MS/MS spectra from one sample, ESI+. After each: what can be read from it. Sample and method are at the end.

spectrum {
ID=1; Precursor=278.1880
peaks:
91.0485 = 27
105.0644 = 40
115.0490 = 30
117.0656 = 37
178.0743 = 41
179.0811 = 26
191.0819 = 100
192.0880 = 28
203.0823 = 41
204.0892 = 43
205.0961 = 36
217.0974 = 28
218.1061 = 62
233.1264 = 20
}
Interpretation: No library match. No formula scored well. Low-mass fragments fit 117.0656 C4H9N2O2+. Eluted at 4.9 min.

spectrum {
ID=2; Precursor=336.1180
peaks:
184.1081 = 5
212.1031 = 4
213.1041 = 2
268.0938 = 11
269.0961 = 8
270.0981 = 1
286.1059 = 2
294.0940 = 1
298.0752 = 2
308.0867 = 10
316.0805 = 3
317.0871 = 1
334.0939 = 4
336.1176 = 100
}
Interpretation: Tentative composition C18H19NNaO4+. This ion alone may not settle the call. Eluted at 5.9 min.

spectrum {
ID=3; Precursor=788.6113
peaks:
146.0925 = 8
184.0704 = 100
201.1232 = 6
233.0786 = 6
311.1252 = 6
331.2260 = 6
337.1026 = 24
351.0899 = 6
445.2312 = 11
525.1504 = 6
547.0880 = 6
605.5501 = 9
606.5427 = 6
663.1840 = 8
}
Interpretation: Tentative composition C44H87NO8P+. Eluted at 6.9 min.

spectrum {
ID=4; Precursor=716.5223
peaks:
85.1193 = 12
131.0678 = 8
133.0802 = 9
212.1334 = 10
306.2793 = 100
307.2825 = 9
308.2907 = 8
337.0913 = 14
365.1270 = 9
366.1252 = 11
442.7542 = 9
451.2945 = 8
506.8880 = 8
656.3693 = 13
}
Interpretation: Tentative composition C39H75NO8P+. Estimated probability 0.82. Eluted at 7.1 min.
Candidates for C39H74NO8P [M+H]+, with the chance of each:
LNAPE 16:0/N-18:2, CCCCCC=CCC=CCCCCCCCC(=O)NCCOP(=O)(O)OCC(O)COC(=O)CCCCCCCCCCCCCCC, p=0.14
CCCCCC=CCC=CCCCCCCCC(=O)NCCOP(=O)(O)OCC(COCCCCCCCCCCC(C)C)OC(=O)CC, p=0.03
other, p=0.83
Peak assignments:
m/z 306.2793 C20H36NO+

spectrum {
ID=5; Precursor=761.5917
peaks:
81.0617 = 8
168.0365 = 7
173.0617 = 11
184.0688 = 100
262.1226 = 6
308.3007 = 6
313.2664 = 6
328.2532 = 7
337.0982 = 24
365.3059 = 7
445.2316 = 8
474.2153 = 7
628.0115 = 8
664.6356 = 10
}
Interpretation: Tentative composition C45H82N2O5P+. Much of the strong signal is not assigned to this ion. Eluted at 7.4 min.

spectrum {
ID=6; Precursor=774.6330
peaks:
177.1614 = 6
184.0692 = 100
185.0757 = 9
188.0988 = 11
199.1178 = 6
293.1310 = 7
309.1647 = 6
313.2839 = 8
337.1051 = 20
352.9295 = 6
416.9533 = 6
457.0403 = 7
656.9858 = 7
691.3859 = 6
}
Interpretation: Tentative composition C44H89NO7P+. Eluted at 7.5 min.

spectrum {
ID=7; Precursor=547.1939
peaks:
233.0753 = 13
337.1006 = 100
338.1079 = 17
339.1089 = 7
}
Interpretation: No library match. Ranked ion formulas (unconfirmed): C23H35N2O11S+ 0.10. Eluted at 7.6 min.

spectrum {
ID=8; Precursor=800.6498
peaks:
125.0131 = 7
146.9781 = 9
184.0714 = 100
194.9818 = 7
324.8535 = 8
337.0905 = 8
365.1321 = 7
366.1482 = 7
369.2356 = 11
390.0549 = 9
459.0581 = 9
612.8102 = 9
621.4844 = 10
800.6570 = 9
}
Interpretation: Tentative composition C46H91NO7P+. Eluted at 7.7 min.

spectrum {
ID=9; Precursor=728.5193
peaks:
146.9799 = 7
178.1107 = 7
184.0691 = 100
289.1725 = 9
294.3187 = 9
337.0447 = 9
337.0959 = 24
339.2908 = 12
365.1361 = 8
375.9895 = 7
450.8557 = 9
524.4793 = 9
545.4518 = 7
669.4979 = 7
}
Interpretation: Tentative composition C40H75NO8P+. A better scan would help confirm this. Eluted at 7.8 min.

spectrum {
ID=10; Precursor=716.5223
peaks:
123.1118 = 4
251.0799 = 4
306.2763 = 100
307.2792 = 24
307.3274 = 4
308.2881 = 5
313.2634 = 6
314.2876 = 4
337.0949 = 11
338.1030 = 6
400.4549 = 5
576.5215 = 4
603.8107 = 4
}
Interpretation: Tentative composition C39H75NO8P+. Eluted at 8.1 min.

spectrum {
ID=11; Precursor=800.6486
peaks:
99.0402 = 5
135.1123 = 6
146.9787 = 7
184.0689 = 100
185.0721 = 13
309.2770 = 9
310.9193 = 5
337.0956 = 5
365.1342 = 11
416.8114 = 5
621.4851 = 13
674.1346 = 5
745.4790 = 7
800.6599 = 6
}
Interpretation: Tentative composition C46H91NO7P+. Eluted at 8.4 min.

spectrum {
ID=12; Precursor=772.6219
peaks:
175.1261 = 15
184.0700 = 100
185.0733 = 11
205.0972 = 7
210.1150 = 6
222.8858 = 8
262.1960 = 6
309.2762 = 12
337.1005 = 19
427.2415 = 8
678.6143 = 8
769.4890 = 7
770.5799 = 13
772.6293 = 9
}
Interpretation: Tentative composition C44H87NO7P+. Eluted at 8.5 min.

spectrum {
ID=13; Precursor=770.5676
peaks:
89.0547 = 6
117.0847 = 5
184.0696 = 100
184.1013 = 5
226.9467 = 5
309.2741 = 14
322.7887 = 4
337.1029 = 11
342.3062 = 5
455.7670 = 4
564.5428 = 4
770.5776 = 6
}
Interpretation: Ion formula C43H81NO8P+; adduct and structure open. Eluted at 8.6 min.

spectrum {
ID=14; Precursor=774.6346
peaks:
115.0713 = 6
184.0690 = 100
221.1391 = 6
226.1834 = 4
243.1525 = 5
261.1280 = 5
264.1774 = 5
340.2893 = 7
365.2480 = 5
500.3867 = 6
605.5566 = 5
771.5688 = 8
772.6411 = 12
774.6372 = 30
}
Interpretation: Tentative composition C44H89NO7P+. Eluted at 8.7 min.

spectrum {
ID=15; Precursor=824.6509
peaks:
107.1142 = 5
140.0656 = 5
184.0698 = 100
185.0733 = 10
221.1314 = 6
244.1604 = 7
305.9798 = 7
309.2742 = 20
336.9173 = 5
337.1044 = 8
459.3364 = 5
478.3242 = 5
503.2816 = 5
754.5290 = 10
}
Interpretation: Tentative composition C48H91NO7P+. Eluted at 8.8 min.

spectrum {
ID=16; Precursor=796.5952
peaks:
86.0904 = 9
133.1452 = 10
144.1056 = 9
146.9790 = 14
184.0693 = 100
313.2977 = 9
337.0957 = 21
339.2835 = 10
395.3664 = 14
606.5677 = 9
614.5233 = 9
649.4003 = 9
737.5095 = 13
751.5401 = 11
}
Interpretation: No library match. No formula scored well. Precursor loses C2H7N to 751.5401. Low-mass fragments fit 133.1452 C5H17N4+. Eluted at 8.9 min.

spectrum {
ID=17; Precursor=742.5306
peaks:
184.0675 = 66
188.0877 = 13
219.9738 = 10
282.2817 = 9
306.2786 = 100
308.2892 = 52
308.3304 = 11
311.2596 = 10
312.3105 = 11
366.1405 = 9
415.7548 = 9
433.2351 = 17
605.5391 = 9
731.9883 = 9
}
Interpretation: Tentative composition C39H78NNaO8P+. This ion alone may not settle the call. Eluted at 9.1 min.

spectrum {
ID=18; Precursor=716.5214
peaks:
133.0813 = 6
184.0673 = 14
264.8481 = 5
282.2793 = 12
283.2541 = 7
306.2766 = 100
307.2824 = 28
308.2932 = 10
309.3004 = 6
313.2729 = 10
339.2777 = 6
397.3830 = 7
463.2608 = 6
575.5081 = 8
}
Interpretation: C39H75NO8P+; most likely C39H74NO8P as [M+H]+. No structure assigned. Likely class: Glycerophospholipids. Estimated probability 0.76. Eluted at 9.1 min.
Candidates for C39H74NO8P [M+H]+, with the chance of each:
LNAPE 16:0/N-18:2, CCCCCC=CCC=CCCCCCCCC(=O)NCCOP(=O)(O)OCC(O)COC(=O)CCCCCCCCCCCCCCC, p=0.14
CCCCCC=CCC=CCCCCCCCC(=O)NCCOP(=O)(O)OCC(COCCCCCCCCCCCCCC)OC(C)=O, p=0.06
CCCCCC=CCC=CCCCCCCCC(=O)NCCOP(=O)(O)OCC(COCCCCCCCCCCC(C)C)OC(=O)CC, p=0.05
other, p=0.75
Peak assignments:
m/z 282.2793 C18H36NO+
m/z 306.2766 C20H36NO+
m/z 308.2932 C20H38NO+
m/z 313.2729 C19H37O3+
m/z 397.3830 C29H49+

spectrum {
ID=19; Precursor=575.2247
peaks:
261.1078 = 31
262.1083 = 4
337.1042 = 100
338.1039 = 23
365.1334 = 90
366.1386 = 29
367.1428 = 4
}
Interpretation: C31H36NaO9+; most likely C31H36O9 as [M+Na]+. No structure assigned. Estimated probability 0.79. Eluted at 9.3 min.
Peak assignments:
m/z 261.1078 C13H18NaO4+
m/z 365.1334 C20H22NaO5+

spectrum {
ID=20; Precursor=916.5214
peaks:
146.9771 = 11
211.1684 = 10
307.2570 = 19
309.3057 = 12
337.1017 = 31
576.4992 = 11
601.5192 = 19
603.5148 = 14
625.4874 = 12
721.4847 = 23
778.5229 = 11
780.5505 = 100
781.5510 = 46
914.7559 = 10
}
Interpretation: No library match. No formula scored well. Eluted at 9.4 min.

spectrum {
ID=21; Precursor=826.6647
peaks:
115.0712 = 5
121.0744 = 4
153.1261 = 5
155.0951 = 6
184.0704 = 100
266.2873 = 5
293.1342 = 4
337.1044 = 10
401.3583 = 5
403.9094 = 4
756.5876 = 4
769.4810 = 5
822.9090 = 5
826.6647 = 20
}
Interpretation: Tentative composition C48H93NO7P+. Eluted at 9.4 min.

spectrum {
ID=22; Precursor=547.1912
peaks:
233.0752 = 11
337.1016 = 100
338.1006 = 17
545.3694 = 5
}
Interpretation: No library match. Ranked ion formulas (unconfirmed): C26H31N2O11+ 0.13. Eluted at 9.8 min.

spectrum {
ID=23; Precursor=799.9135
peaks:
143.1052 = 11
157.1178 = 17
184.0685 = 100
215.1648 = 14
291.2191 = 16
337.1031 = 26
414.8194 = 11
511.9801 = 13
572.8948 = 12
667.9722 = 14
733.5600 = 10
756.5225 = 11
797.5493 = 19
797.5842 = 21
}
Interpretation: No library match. No formula scored well. Eluted at 9.9 min.

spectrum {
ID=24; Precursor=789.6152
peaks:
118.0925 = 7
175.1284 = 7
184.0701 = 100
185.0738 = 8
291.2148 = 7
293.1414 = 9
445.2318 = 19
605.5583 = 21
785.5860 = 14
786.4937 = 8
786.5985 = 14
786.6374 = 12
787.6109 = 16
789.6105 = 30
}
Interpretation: Tentative composition C44H87NO8P+. The selected precursor is its M+1 isotope peak. Eluted at 9.9 min.

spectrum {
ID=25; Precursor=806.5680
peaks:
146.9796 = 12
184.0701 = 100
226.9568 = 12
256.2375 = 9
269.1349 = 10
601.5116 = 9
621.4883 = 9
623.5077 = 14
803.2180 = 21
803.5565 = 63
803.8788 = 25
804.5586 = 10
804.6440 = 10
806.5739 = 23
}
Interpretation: Tentative composition C46H81NO8P+. Eluted at 10.4 min.

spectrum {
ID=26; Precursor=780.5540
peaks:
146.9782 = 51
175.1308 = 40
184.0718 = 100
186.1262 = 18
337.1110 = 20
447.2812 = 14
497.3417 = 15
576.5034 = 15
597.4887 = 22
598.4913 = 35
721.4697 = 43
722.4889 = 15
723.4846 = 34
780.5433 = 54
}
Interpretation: Tentatively the lipid PC 36:4;O (C44H80NO9P, [M+H-H2O]+). Estimated probability 0.53. Eluted at 10.7 min.
Peak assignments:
m/z 184.0718 C5H15NO4P+
m/z 598.4913 C35H69NO4P+
m/z 722.4889 C41H71O8P+•
m/z 723.4846 C40H70NO8P+•
m/z 780.5433 precursor

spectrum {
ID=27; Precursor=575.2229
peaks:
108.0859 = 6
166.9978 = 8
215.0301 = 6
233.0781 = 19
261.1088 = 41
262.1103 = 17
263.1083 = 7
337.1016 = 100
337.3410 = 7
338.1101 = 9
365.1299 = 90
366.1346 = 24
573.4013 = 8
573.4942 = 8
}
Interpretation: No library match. Ranked ion formulas (unconfirmed): C29H39N2O6S2+ 0.08. Eluted at 10.9 min.

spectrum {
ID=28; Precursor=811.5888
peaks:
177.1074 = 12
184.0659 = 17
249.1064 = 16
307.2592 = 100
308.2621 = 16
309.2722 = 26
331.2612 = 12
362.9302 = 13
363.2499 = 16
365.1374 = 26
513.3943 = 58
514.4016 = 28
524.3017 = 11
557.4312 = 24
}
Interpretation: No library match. No formula scored well. Eluted at 11.3 min.

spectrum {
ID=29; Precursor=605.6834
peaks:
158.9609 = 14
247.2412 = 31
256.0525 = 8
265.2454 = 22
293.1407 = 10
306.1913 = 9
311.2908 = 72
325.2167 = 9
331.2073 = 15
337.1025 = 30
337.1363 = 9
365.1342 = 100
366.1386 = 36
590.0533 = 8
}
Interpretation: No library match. No formula scored well. Eluted at 11.4 min.

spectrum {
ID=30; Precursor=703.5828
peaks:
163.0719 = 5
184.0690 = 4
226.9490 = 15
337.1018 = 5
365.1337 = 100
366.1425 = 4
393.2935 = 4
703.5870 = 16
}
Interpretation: Tentative composition C42H80NaO6+. This ion alone may not settle the call. Eluted at 11.6 min.

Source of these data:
Instrument: maXis
Study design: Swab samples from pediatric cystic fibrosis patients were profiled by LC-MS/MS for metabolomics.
This injection: run type: pooled QC; method: maXis LC-MS/MS
Study: Pediatric CF samples
